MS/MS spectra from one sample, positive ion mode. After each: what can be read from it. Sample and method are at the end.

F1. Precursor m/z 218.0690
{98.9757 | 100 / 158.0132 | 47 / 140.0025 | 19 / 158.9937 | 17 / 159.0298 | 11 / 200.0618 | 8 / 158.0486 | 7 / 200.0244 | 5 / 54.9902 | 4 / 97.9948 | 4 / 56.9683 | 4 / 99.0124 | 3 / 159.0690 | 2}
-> Probably not a sample metabolite as such: calcium adduct ion, CaC5H17NO4Na+. Estimated probability 0.55. Observed at 1091 s.

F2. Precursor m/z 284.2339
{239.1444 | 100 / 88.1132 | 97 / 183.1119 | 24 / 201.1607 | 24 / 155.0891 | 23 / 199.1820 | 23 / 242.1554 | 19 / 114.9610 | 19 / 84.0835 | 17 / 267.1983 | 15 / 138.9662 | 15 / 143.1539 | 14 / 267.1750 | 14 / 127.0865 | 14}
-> Low-mass fragments fit 143.1539 C8H19N2+, 88.1132 C5H14N+. Observed at 1079 s.

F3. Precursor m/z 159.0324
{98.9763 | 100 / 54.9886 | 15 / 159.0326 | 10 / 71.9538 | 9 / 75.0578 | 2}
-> Likely inorganic or metal-containing ion. A better scan would help confirm this. Estimated probability 0.71. Observed at 1079 s.

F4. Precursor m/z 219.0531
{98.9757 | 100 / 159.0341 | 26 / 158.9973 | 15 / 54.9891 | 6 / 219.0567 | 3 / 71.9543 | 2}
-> Likely metal adduct ion. Estimated probability 0.60. Observed at 1082 s.

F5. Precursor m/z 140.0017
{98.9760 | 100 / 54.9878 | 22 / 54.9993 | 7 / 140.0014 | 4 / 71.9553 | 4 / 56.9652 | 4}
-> Likely inorganic or metal-containing ion. Estimated probability 0.80. Observed at 1087 s.

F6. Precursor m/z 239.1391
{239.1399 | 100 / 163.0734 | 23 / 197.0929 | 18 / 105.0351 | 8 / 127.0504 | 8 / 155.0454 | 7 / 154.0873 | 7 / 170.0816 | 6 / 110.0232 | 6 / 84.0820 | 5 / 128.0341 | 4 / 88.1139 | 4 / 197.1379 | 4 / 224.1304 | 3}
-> Best ion formula, uncertain: C12H19N2O3+. This ion alone may not settle the call. Estimated probability 0.56. Observed at 1074 s.
Peaks:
239.1399 C12H19N2O3+ (precursor)
197.0929 C9H13N2O3+ loss of C3H6
170.0816 C8H12NO3+ loss of C4H7N
155.0454 C6H7N2O3+ loss of C6H12
154.0873 C8H12NO2+ loss of C4H7NO
128.0341 C5H6NO3+
127.0504 C5H7N2O2+
110.0232 C5H4NO2+
105.0351 C7H5O+
84.0820 C5H10N+

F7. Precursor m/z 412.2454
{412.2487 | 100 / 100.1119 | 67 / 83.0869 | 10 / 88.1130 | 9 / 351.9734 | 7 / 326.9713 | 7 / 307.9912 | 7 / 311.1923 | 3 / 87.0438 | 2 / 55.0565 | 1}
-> Tentative formulas, best first: C18H39NO7P+, score 0.17; C25H34NO4+, score 0.13. Low-mass fragments fit 100.1119 C6H14N+, 88.1130 C5H14N+, 83.0869 C6H11+. Observed at 1084 s.

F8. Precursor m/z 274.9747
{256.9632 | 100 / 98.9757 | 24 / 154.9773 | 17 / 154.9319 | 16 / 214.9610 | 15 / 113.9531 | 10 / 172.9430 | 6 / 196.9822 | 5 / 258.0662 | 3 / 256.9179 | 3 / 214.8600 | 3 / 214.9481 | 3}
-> Likely inorganic or metal-containing ion. Estimated probability 0.80. Observed at 1088 s.

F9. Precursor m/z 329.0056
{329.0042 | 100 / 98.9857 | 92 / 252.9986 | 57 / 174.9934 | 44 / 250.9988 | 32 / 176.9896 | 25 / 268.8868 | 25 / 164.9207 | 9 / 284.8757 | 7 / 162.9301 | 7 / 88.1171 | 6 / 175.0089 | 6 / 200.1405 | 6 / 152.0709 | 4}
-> Likely formula C10H14N2O4S2 ([M+K]+, ion C10H14KN2O4S2+). Class: Benzene and substituted derivatives. A better scan would help confirm this. Estimated probability 0.87. Observed at 1075 s.
Peaks:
329.0042 C10H14KN2O4S2+ (precursor)
176.9896 C6H6KN2S+
174.9934 C3H8KN2O2S+
162.9301 C2H4KO2S2+
152.0709 C8H10NO2+
98.9857 C2H4KO2+

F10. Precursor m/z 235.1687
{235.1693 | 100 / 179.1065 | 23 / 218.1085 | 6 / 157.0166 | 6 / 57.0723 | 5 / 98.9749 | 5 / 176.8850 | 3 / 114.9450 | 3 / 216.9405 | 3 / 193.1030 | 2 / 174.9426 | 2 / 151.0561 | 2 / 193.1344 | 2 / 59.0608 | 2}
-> Best ion formula, uncertain: C15H23O2+. A better scan would help confirm this. Observed at 1091 s.

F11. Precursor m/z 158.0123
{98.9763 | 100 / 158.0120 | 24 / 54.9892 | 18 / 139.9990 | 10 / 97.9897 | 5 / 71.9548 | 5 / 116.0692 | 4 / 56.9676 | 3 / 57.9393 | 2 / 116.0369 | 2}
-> Likely inorganic or metal-containing ion. Estimated probability 0.80. Observed at 1084 s.

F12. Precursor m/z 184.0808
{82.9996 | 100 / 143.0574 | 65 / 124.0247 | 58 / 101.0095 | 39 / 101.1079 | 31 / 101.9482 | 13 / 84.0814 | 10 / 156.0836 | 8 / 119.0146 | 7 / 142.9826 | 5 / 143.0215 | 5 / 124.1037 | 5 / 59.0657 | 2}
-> Low-mass fragments fit 84.0814 C5H10N+. Observed at 1090 s.

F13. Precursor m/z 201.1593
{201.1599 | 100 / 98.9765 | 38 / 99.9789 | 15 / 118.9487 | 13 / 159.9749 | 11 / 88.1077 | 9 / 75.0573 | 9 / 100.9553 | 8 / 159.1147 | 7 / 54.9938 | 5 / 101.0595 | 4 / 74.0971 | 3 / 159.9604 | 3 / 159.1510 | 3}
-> Low-mass fragments fit 159.1510 C8H19N2O+, 74.0971 C4H12N+. Observed at 1074 s.

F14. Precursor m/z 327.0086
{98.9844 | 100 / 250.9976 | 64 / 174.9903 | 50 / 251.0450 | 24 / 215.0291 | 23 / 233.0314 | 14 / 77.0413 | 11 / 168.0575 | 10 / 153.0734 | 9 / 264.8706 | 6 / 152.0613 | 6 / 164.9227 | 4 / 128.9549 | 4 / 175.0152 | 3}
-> Ion formula C9H19Cl3O4P+; adduct and structure open. A better scan would help confirm this. Observed at 1075 s.

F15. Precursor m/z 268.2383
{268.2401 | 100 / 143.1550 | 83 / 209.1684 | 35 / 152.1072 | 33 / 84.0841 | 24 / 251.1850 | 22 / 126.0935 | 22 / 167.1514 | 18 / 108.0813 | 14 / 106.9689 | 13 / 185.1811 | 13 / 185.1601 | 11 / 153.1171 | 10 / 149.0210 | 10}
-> Low-mass fragments fit 143.1550 C8H19N2+, 108.0813 C7H10N+. Observed at 1083 s.

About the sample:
Run type: standard
Material: lipid standards
Method: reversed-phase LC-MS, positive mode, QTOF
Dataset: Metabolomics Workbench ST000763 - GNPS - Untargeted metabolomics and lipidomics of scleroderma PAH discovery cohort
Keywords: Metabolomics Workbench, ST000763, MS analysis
